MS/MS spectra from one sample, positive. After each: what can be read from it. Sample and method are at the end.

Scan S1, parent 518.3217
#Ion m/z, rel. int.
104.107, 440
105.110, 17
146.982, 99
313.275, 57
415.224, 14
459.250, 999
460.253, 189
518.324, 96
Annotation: Probably LPC 16:0, C24H50NO7P, as [M+Na]+. Estimated probability 0.72. RT 7.5 min.
Assigned peaks: 104.107 C5H14NO+ | 146.982 C2H5NaO4P+ | 313.275 C19H37O3+ | 459.250 C21H41NaO7P+ (loss of C3H9N) | 518.324 precursor

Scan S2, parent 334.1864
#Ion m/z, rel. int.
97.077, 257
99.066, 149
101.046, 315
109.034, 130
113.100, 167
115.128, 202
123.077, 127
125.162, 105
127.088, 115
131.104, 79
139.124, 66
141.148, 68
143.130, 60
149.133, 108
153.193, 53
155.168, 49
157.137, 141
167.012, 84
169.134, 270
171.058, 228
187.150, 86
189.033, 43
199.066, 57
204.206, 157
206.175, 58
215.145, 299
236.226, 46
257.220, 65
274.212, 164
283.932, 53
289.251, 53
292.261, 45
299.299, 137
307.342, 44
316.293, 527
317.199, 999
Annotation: Composition C15H28NO7+; not identified further. A better scan would help confirm this. RT 7.4 min.

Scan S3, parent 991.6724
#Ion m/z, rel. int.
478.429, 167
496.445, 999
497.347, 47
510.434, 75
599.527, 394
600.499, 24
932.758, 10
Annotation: Composition C48H101N2O14P2+; not identified further. A better scan would help confirm this. RT 7.5 min.

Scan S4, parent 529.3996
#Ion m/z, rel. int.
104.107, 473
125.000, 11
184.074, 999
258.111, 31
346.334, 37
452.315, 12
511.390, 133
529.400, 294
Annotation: Candidate ion formulas, none certain: C32H53N2O4+, score 0.79; C25H58N2O7P+, score 0.19. The first would be C32H52N2O4 as [M+H]+. If C32H53N2O4+: fragment formulas: 511.390 C32H51N2O3+, 104.107 C5H14NO+. Mass differences fit H2O to 511.390. RT 7.7 min.

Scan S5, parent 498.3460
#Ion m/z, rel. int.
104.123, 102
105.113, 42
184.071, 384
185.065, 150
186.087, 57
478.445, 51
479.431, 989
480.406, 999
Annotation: Tentative composition C24H51NO7P+. The selected precursor is its M+2 isotope peak. RT 7.7 min.

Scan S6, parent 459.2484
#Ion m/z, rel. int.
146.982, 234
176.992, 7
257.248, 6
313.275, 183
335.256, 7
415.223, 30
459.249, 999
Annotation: [M+Na]+ of C21H41O7P; a weak lead is C=COP(=O)(O)OCC(O)COC(=O)CCCCCCCCCCCCCCC or something close to it. Likely class: Glycerophospholipids. Estimated probability 0.51. RT 7.6 min.
Assigned peaks: 146.982 C2H5NaO4P+ | 313.275 C19H37O3+ (loss of C2H4NaO4P) | 415.223 C19H37NaO6P+ (loss of C2H4O) | 459.249 precursor
Candidates for C21H41O7P [M+Na]+, with the chance of each: C=COP(=O)(O)OCC(O)COC(=O)CCCCCCCCCCCCCCC, p=0.25 | CCCCCCCCCCCCCCCC(=O)OCC(O)COP1(=O)OCCO1 (in silico), p=0.10 | other, p=0.65

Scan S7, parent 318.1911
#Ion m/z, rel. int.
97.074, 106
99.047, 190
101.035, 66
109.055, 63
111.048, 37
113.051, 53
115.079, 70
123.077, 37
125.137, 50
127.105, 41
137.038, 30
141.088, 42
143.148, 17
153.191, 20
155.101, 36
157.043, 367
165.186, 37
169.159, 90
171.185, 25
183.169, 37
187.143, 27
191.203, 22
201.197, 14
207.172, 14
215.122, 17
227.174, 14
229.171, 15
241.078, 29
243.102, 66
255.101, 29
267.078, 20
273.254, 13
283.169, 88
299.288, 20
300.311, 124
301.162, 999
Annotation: Composition C15H28NO6+; not identified further. A better scan would help confirm this. RT 7.5 min.

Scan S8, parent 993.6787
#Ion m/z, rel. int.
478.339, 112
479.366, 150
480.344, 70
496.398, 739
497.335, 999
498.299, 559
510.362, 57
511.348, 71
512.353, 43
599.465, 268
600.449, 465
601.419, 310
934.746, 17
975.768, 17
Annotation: Tentative composition C48H101N2O14P2+. The selected precursor is its M+2 isotope peak. Estimated probability 0.85. RT 7.6 min.

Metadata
Mass spectrometer: LTQ Velos ETD
Sample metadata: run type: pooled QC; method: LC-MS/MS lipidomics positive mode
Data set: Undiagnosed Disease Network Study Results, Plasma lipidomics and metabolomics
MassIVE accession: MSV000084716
